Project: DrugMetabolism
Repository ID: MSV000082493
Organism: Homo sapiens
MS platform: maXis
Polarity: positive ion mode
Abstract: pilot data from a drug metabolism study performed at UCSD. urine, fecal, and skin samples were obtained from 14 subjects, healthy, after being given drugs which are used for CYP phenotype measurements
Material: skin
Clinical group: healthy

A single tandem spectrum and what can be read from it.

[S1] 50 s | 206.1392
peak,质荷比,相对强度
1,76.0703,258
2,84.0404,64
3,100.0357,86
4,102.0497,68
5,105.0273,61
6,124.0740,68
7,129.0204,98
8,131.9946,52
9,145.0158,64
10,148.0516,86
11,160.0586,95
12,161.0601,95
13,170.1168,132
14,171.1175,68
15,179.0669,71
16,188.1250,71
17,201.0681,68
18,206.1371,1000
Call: Tentative composition C9H20NO4+.
